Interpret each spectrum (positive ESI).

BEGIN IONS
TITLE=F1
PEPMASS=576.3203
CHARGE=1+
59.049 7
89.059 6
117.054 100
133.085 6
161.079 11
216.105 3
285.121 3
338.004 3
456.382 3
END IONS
Ion C24H50NO14+, likely [M+NH4]+ of C24H46O14; structure open. A better scan would help confirm this. RT = 315 s.
Fragment ions: 59.049 = C3H7O+; 89.059 = C4H9O2+; 117.054 = C5H9O3+; 133.085 = C6H13O3+; 161.079 = C7H13O4+
Chance of each structure for C24H46O14 [M+NH4]+: 0.21 O=C(O)CCOCCOCCOCCOCCOCCOCCOCCOCCOCCOCCC(=O)O; 0.20 COC(=O)COCCOCCOCCOCCOCCOCCOCCOCCOCCOCC(=O)OC; 0.59 none of these

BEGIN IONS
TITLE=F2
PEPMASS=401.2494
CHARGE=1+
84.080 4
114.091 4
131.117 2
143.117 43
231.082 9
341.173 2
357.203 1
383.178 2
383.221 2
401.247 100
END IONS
Ranked ion formulas (unconfirmed): C17H33N6O5+ (score 0.41, explains 56%). By mass alone: 143.117 C7H15N2O+, 131.117 C6H15N2O+, 114.091 C6H12NO+, 84.080 C5H10N+. RT = 478 s

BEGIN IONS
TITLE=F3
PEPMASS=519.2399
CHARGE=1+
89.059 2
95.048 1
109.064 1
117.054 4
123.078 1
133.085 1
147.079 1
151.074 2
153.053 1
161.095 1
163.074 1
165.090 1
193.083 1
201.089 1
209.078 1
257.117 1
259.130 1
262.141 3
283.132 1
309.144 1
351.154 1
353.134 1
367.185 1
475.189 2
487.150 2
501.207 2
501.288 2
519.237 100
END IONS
By mass alone: 117.054 C5H9O3+, 95.048 C6H7O+, 89.059 C4H9O2+. RT = 335 s

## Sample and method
Source given for the study: environmental samples
Instrument: LTQ Orbitrap Elite
Study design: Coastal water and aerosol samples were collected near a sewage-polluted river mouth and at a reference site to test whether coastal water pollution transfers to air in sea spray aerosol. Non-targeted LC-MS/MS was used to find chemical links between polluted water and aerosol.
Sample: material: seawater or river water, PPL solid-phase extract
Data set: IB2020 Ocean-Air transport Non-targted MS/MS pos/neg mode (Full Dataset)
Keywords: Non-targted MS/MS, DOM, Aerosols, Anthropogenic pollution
